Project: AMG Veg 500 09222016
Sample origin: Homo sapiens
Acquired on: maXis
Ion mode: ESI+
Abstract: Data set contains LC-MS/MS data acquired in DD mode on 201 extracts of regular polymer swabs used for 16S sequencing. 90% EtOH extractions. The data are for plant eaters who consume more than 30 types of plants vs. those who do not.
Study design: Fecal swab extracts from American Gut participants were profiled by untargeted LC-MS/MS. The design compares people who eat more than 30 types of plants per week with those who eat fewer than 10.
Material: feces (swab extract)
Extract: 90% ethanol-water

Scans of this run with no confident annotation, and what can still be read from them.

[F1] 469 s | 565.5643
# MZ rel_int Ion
85.067 46
95.086 65 C7H11+
118.955 34
123.119 44
135.115 33
161.132 51 C12H17+
173.128 36
197.128 30
221.168 30
223.176 44
281.300 257
282.280 999 C18H36NO+
283.285 143
284.278 30
299.308 242
300.308 34
309.324 110
310.312 966 C20H40NO+
311.310 160
312.318 81
327.334 309
328.344 105
329.335 47
485.217 33
544.473 36
563.514 47
565.566 551 C36H73N2O2+ precursor
Assignment: Tentative composition C36H73N2O2+. This spectrum alone may not be enough to confirm it.
Chance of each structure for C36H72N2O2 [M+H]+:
N-[2-(hexadecanoylamino)ethyl]octadecanamide, CCCCCCCCCCCCCCCCCC(=O)NCCNC(=O)CCCCCCCCCCCCCCC: 0.08
CCCCCCCCCCCCCCCC(=O)NCCN(CC)C(=O)CCCCCCCCCCCCCCC (in silico): 0.04
not listed: 0.88

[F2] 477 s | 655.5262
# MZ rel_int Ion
81.071 102
83.088 172
97.101 137 C7H13+
106.047 350
119.086 83 C9H11+
123.116 144 C9H15+
124.118 82
133.089 87
135.122 82
145.059 472
163.150 96
165.166 90
210.186 87 C13H24NO+
213.099 77
233.229 91
234.227 165
251.235 218
279.237 79
280.265 231 C18H34NO+
308.258 999 C19H34NO2+
309.261 369
310.278 81
326.270 242 C19H36NO3+
330.264 194 C18H36NO4+
395.301 229 C20H43O7+
413.305 402
637.512 390 C37H69N2O6+ loss of H2O
638.517 74
Assignment: [M+H]+ of C37H70N2O7; probably NAGlySer 15:0/17:0, CCCCCCCCCCCCCCC(=O)OC(CCCCCCCC)CCCCCCCC(=O)NCC(=O)NC(CO)C(=O)O or a near isomer. Class: Carboxylic acids and derivatives.
Chance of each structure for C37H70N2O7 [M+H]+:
NAGlySer 15:0/17:0, CCCCCCCCCCCCCCC(=O)OC(CCCCCCCC)CCCCCCCC(=O)NCC(=O)NC(CO)C(=O)O: 0.20
CC(C)CCCCCCCCCCCC(=O)OC(CCCCCCCCCCCC(C)C)CC(=O)NCC(=O)NC(CO)C(=O)O: 0.14
CCCCCCCCCCCCCCCCCCCCC(=O)OC(CCCC)CCCCCC(=O)NCC(=O)NC(CO)C(=O)O: 0.05
CCCCCCCCCCCCCCCCCCC(=O)OC(CCCCCC)CCCCCC(=O)NCC(=O)NC(CO)C(=O)O: 0.04
CCCCCCCCCCCCCCCC(=O)OC(CCCCCCCCCCCCCC)C(=O)NCC(=O)NC(CO)C(=O)O: 0.04
not listed: 0.53

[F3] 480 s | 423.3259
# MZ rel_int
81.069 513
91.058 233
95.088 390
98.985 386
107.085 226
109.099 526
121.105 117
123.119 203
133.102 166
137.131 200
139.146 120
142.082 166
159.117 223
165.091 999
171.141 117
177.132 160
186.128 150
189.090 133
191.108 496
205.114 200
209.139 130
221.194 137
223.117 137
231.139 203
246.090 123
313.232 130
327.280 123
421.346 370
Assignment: The ion is C29H43O2+. Some main peaks are unassigned, so the spectrum may be mixed.

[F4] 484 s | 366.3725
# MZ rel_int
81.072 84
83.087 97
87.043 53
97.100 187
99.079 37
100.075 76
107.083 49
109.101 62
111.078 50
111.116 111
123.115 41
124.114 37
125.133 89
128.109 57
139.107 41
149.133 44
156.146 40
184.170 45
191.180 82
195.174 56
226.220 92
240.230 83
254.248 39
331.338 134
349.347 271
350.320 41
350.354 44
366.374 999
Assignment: Probably FA 24:1 amide, C24H47NO, as [M+H]+.

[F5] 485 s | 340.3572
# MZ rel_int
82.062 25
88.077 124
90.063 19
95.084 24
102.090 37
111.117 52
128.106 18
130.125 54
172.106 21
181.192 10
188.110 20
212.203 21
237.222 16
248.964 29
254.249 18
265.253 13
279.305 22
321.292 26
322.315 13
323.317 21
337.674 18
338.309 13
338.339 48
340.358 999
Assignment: C22H46NO+; most likely C22H45NO as [M+H]+. No structure assigned.

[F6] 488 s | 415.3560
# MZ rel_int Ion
93.071 79 C7H9+
97.102 90 C7H13+
105.037 79
109.103 65
111.117 71 C8H15+
119.090 67
121.103 61
123.121 110
127.107 75
133.096 61
141.095 69
151.074 999 C9H11O2+
152.071 71
166.096 67
175.110 79
177.091 298 C11H13O2+
191.107 221 C12H15O2+
205.119 86
219.142 106
228.123 65
259.112 67
259.204 61 C18H27O+
303.238 67
341.285 71 C24H37O+ loss of C4H10O
366.405 60
413.332 98
413.390 156
415.362 290
Assignment: Tentative composition C28H47O2+. Class: Prenol lipids.
Chance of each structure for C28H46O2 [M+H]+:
CC(=CCCC1(C)CCc2cc(O)c(C)c(C)c2O1)CCCC(C)CCCC(C)C: 0.14
dehydro-gamma-tocopherol, Cc1c(O)cc2c(c1C)OC(C)(CCCC(C)CCCC(C)CCCC(C)C)C=C2: 0.09
CC(=CCCC1(C)CCc2c(C)c(O)cc(C)c2O1)CCCC(C)CCCC(C)C: 0.08
CC(C)=CCCC(C)CCCC(C)CCCC1(C)CCc2cc(O)c(C)c(C)c2O1: 0.07
CC(C)=CCCC(C)CCCC(C)CCCC1(C)CCc2c(C)c(O)cc(C)c2O1: 0.06
not listed: 0.56

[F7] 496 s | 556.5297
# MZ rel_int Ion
81.070 120 C6H9+
83.085 108 C6H11+
85.098 64
87.045 60
95.083 77
97.098 73
109.102 91 C8H13+
111.118 114 C8H15+
124.087 71
254.251 87
254.288 138
266.284 105 C18H36N+
267.280 57
284.296 306 C18H38NO+
285.296 57
294.241 58
302.308 60
326.299 47
471.407 44
502.502 98
520.508 177 C34H66NO2+ loss of 2 H2O
521.535 44
538.521 999 C34H68NO3+ loss of H2O
539.524 376
540.524 64
541.537 44
554.423 49
556.526 383 C34H70NO4+ precursor
Assignment: Probably Cer 34:0;O3, C34H69NO4, as [M+H]+.

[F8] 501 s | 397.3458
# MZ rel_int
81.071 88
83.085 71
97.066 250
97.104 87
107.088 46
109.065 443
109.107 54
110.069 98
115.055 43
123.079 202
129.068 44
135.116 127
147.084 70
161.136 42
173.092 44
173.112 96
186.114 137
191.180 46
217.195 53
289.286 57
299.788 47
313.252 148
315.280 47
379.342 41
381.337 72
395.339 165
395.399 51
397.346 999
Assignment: Tentative composition C28H45O+.

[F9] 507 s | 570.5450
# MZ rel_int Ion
81.071 136 C6H9+
95.084 285
109.102 104
119.086 193 C9H11+
123.115 147
133.101 245 C10H13+
135.118 93 C10H15+
139.151 96
145.102 174 C11H13+
147.115 102
149.136 113
175.113 102
246.158 94
266.287 475
268.261 149
280.300 110 C19H38N+
284.296 251 C18H38NO+
285.299 96
298.307 99
302.306 125 C18H40NO2+
311.301 99
534.522 100 C35H68NO2+ loss of 2 H2O
535.529 129
552.532 999 C35H70NO3+ loss of H2O
553.537 358
567.427 158
568.566 108
570.545 779 C35H72NO4+ precursor
Assignment: Probably Cer 35:0;O3, C35H71NO4, as [M+H]+.

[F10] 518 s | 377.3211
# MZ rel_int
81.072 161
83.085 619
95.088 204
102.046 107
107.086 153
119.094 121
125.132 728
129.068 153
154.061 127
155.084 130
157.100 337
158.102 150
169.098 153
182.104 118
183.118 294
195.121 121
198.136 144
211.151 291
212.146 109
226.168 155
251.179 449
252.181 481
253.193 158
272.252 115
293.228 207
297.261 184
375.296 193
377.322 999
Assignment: The ion is C28H41+. This scan alone may not settle the call.

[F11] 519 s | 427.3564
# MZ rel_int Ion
81.070 148 C6H9+
91.052 52
97.064 62 C6H9O+
97.099 63
109.099 57
111.116 91
122.075 49
137.098 89
141.166 50
163.112 162 C11H15O+
164.085 101
165.090 999 C10H13O2+
165.136 70
166.094 192
177.089 98
179.100 55
191.103 47
205.120 135
219.135 106
303.231 72 C20H31O2+
359.301 64
367.335 49 C27H43+ loss of C2H4O2
369.295 60
385.346 436 C27H45O+ loss of C2H2O
385.959 51
386.344 79
425.383 198
427.354 304 C29H47O2+ precursor
Assignment: C29H47O2+; most likely C29H46O2 as [M+H]+. No structure assigned. Class: Prenol lipids.
Chance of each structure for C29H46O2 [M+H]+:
CC(C)=CCCC(C)=CCCC(C)CCCC1(C)CCc2c(C)c(O)c(C)c(C)c2O1: 0.21
Cc1c(C)c2c(c(C)c1O)CCC(C)(CCCC(C)CC=CC(C)C=CCC(C)C)O2: 0.16
not listed: 0.63

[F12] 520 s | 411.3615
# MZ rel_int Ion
81.069 72
97.065 403 C6H9O+
97.097 84
105.069 37 C8H9+
109.064 559 C7H9O+
109.098 36
119.088 70
121.063 107
121.100 104 C9H13+
123.079 70
125.133 34 C9H17+
133.100 35
143.085 45 C11H11+
147.115 94
149.130 43
151.149 34
163.106 40
177.122 35
190.224 48
199.146 56
201.159 53
203.144 36 C14H19O+
271.209 40
299.231 59
313.245 78
346.012 49
409.343 85
411.361 999 C29H47O+ precursor
Assignment: Tentative composition C29H47O+. Class: Steroids and steroid derivatives.
Chance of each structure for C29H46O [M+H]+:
Stigmasta-4,22-dien-3-one, CCC(C=CC(C)C1CCC2C3CCC4=CC(=O)CCC4(C)C3CCC12C)C(C)C: 0.10
CCC(=CCC(C)C)C(C)C1CCC2C3CCC4=CC(=O)CCC4(C)C3CCC12C: 0.06
C=C(CCC(C)C1CCC2C3CCC4=CC(=O)CCC4(C)C3CCC12C)C(C)(C)C: 0.06
C=C(C)C(C)(C)CCC(C)C1CCC2C3CCC4=CC(=O)CCC4(C)C3CCC12C: 0.06
not listed: 0.72

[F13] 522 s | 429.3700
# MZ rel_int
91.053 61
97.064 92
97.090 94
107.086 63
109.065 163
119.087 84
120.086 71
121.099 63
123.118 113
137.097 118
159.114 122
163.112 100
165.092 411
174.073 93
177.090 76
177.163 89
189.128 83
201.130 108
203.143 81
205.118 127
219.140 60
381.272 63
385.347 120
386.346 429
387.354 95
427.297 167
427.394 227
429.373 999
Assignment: The ion is C29H49O2+. This scan alone may not settle the call.

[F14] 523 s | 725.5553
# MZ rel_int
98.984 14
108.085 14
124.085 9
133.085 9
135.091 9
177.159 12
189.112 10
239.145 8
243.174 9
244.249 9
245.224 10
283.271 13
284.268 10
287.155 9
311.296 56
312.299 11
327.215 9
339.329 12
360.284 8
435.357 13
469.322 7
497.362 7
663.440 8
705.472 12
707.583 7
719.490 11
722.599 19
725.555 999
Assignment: Low-mass fragments fit 135.091 C8H11N2+. No formula scored well. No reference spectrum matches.

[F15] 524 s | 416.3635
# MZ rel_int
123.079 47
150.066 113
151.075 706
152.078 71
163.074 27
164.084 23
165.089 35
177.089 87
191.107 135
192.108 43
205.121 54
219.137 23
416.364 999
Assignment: Formula candidates: C26H46N3O+, score 0.66. The first would be C26H45N3O as [M+H]+. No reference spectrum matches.

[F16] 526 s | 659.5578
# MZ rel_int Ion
83.085 88 C6H11+
95.085 239 C7H11+
109.100 216 C8H13+
119.083 82
121.101 261 C9H13+
123.116 92 C9H15+
133.102 138
135.115 234
137.131 184
149.130 364
151.114 90
153.090 154 C9H13O2+
163.149 259
175.148 87 C13H19+
185.156 80
191.182 86
209.149 112
247.242 184 C18H31+
263.202 110 C17H27O2+
265.253 418 C18H33O+
283.265 999 C18H35O2+
284.265 246
299.259 227 C18H35O3+
311.295 105 C20H39O2+
323.273 113 C24H35+
341.284 148 C24H37O+
359.293 934 C24H39O2+
360.298 287
Assignment: C42H75O5+; most likely C42H74O5 as [M+H]+. No structure assigned. Class: Steroids and steroid derivatives.

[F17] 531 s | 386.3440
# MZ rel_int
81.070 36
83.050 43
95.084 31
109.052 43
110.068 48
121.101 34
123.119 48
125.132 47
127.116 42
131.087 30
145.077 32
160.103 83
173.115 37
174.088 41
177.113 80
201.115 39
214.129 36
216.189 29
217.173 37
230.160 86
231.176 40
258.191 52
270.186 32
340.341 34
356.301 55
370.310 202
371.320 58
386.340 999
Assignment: Low-mass fragments fit 125.132 C9H17+, 121.101 C9H13+, 83.050 C5H7O+, 81.070 C6H9+. No formula scored well. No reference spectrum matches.

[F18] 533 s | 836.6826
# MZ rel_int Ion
227.201 150 C14H27O2+
228.202 30
255.233 820 C16H31O2+
256.235 129
283.264 999 C18H35O2+
284.267 164
311.295 111 C20H39O2+
312.298 48
836.681 371 C46H94NO11+ precursor
Assignment: [M+NH4]+ of C46H90O11; a weak lead is CCCCCCCCCCCCCCCCCC(=O)OCCOCCOCCOCCOCCOCCOCCOCCOC(=O)CCCCCCCCCCC or something close to it.
Chance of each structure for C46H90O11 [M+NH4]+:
CCCCCCCCCCCCCCCCCC(=O)OCCOCCOCCOCCOCCOCCOCCOCCOC(=O)CCCCCCCCCCC: 0.51
not listed: 0.49

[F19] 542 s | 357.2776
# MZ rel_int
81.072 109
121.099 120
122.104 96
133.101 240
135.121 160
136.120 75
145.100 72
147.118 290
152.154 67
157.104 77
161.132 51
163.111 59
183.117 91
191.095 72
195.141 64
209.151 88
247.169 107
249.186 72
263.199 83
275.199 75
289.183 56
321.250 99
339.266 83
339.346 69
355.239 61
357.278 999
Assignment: The ion is C24H37O2+.
